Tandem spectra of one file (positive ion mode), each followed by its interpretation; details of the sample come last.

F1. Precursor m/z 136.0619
66.042: 16%; 119.036: 45% [C5H3N4+ (loss of NH3)]; 136.062: 100% [C5H6N5+ (precursor)]
Ion formula C5H6N5+; adduct and structure open. A better scan would help confirm this. Confidence 0.98. Retention 19.5 min. CE 35.

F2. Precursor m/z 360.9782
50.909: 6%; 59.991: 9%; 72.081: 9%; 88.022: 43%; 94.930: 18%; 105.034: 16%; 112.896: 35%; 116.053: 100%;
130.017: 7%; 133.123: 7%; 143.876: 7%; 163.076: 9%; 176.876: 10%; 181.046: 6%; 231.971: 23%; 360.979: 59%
No annotation. Retention 19.8 min. CE 35.

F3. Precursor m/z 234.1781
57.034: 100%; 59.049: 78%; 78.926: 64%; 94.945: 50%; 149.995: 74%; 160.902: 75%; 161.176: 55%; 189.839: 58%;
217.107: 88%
Ion formula C12H25O4+; adduct and structure open. The selected precursor is its M+1 isotope peak. Retention 19.5 min. CE 35.

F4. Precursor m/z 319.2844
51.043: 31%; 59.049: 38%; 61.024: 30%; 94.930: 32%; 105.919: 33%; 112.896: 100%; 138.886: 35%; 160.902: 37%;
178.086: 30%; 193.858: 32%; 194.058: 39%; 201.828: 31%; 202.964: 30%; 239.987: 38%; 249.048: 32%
Best ion formula, uncertain: C18H39O4+. Another ion of the same compound would help confirm this. Some main peaks are unassigned, so the spectrum may be mixed. Retention 16.5 min. CE 35.

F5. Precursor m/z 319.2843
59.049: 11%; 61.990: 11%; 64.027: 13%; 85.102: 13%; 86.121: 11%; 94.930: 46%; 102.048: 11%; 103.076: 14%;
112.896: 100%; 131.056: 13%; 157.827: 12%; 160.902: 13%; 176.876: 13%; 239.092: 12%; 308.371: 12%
Best ion formula, uncertain: C18H39O4+. Another ion of the same compound would help confirm this. Some main peaks are unassigned, so the spectrum may be mixed. Retention 20.3 min. CE 35.

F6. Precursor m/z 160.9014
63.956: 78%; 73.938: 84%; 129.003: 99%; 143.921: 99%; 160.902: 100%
Likely inorganic or metal-containing ion. Confidence 0.65. Retention 16.4 min. CE 35.

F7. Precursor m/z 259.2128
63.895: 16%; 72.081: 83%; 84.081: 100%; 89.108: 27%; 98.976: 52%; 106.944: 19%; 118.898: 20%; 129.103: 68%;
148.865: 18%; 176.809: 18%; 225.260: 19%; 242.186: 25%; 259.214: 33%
Neutral losses: NH3 to 242.186. Candidate ion formulas, none certain: C12H27N4O2+, score 0.83. Top candidate: [M+H]+ of C12H26N4O2. Under C12H27N4O2+: fragments: 129.103 C6H13N2O+, 89.108 C4H13N2+, 84.081 C5H10N+, 72.081 C4H10N+. Retention 17.8 min. CE 35.

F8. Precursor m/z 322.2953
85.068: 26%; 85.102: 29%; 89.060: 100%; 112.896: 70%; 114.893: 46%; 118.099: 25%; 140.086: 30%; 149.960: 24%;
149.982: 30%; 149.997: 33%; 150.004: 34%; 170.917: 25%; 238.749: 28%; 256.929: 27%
No annotation. Retention 16.2 min. CE 35.

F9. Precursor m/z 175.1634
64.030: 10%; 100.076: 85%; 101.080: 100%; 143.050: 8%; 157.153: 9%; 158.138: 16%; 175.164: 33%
Ion formula C8H20N3O+; adduct and structure open. The selected precursor is its M+1 isotope peak. Retention 18.4 min. CE 35.

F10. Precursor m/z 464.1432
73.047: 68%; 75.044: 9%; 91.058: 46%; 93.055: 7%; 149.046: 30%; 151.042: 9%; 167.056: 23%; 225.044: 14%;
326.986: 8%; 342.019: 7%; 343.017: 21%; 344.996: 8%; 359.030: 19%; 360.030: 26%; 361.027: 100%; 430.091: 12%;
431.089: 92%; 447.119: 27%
Neutral losses: NH3 to 447.119. Retention 16.4 min. CE 35.

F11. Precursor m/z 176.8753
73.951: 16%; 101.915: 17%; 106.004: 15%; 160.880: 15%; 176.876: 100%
Likely inorganic or metal-containing ion. Confidence 0.65. Retention 15.2 min. CE 35.

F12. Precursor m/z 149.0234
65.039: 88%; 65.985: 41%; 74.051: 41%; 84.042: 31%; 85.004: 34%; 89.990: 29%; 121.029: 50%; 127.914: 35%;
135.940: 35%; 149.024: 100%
Ion formula C8H5O3+; adduct and structure open. May be an in-source fragment. Some main peaks are unassigned, so the spectrum may be mixed. Retention 19.3 min. CE 35.

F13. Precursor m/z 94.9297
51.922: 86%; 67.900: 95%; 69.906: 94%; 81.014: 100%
Likely inorganic or metal-containing ion. Confidence 0.65. Retention 19.9 min. CE 35.

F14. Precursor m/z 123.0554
80.050: 63% [C5H6N+ (loss of HNCO)]; 96.045: 13% [C5H6NO+ (loss of HCN)]; 117.977: 13%; 123.056: 100% [C6H7N2O+ (precursor)]
Tentatively Nicotinamide, NC(=O)c1cccnc1 (C6H6N2O, [M+H]+). Confidence 0.55. Retention 19.5 min. CE 35.
Possible structures for C6H6N2O [M+H]+ (probability): Nicotinamide, NC(=O)c1cccnc1 0.55; Isonicotinamide, NC(=O)c1ccncc1 0.16; other 0.29

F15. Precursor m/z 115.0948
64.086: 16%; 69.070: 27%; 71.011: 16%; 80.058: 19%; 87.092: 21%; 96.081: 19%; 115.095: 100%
Ion formula C6H12NO+; adduct and structure open. The selected precursor is its M+1 isotope peak. The spectrum may be mixed. Retention 19.9 min. CE 35.

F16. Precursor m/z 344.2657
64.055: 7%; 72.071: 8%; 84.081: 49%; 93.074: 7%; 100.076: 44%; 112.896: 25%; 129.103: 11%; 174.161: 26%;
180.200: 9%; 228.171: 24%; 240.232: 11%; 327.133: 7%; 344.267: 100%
Unknown. Retention 19.7 min. CE 35.

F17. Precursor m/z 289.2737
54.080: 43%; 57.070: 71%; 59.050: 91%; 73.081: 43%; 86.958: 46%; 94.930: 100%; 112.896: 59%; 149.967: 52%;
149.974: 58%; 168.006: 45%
Best ion formula, uncertain: C17H37O3+. A better scan would help confirm this. Some main peaks are unassigned, so the spectrum may be mixed. Retention 16.3 min. CE 35.

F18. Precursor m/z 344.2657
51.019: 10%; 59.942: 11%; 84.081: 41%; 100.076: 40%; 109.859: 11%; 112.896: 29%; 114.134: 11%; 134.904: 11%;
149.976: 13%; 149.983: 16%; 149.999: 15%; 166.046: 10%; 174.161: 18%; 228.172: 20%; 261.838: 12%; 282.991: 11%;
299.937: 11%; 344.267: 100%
Unknown. Retention 19.3 min. CE 35.

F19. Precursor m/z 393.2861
50.946: 4%; 57.070: 6% [C4H9+]; 67.037: 4%; 94.930: 4%; 103.940: 5%; 112.896: 8%; 141.827: 4%; 176.876: 4%;
227.824: 4%; 275.177: 4% [C16H23N2O2+ (loss of C5H14N2O)]; 277.136: 4%; 293.187: 5% [C16H25N2O3+ (loss of C5H12N2)]; 302.188: 7%; 326.123: 4%; 376.261: 100% [C21H34N3O3+ (loss of NH3)]
Best ion formula, uncertain: C21H37N4O3+. A better scan would help confirm this. Confidence 0.77. Retention 19.6 min. CE 35.

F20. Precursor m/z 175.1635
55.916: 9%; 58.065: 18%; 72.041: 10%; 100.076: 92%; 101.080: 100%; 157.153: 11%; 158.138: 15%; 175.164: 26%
Ion formula C8H20N3O+; adduct and structure open. The selected precursor is its M+1 isotope peak. Retention 20.0 min. CE 35.

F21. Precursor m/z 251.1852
57.034: 10% [C3H5O+ (loss of C9H22O4)]; 58.037: 5%; 59.050: 100% [C3H7O+ (loss of C9H20O4)]; 73.989: 5%; 84.923: 4%; 88.011: 4%; 112.896: 6%; 174.183: 4%;
176.876: 9%; 190.201: 4%
Tentatively Tetrapropylene glycol, CC(O)COC(C)COC(C)COC(C)CO (C12H26O5, [M+H]+). A better scan would help confirm this. Confidence 0.59. Retention 15.3 min. CE 35.
Possible structures for C12H26O5 [M+H]+ (probability): Tetrapropylene glycol, CC(O)COC(C)COC(C)COC(C)CO 0.59; CC(O)COC(C)COCC(C)OCC(C)O 0.04; other 0.37

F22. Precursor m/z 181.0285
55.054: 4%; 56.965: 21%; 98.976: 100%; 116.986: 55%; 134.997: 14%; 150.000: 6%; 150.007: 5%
Likely inorganic or metal-containing ion. Confidence 0.80. Retention 18.0 min. CE 35.

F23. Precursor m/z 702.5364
82.978: 13%; 87.044: 17% [C4H7O2+]; 89.060: 100% [C4H9O2+]; 95.879: 14%; 133.086: 79% [C6H13O3+]; 176.876: 36%; 177.112: 23% [C8H17O4+]; 257.936: 15%;
289.073: 12%; 368.810: 11%; 404.956: 12%; 503.309: 44% [C22H47O12+ (loss of C13H29N)]; 617.208: 14%; 702.537: 25% [C35H76NO12+ (precursor)]
Ion C35H76NO12+, likely [M+NH4]+ of C35H72O12; structure open. Likely class: Organooxygen compounds. A better scan would help confirm this. Confidence 0.81. Retention 19.6 min. CE 35.
Possible structures for C35H72O12 [M+NH4]+ (probability): CCCCCCCCCCCCCOCCOCCOCCOCCOCCOCCOCCOCCOCCOCCOCCO 0.41; CC(C)CCCCCCCCCCOCCOCCOCCOCCOCCOCCOCCOCCOCCOCCOCCO 0.03; other 0.56

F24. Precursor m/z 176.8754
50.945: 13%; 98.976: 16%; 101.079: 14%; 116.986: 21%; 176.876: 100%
Likely inorganic or metal-containing ion. Confidence 0.65. Retention 18.7 min. CE 35.

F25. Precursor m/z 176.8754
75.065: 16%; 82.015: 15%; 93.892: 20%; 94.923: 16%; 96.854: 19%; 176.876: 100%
Likely inorganic or metal-containing ion. Confidence 0.65. Retention 20.3 min. CE 35.

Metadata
Source: Vibrio cholerae
Instrument: Thermo Fusion Orbitrap
Sample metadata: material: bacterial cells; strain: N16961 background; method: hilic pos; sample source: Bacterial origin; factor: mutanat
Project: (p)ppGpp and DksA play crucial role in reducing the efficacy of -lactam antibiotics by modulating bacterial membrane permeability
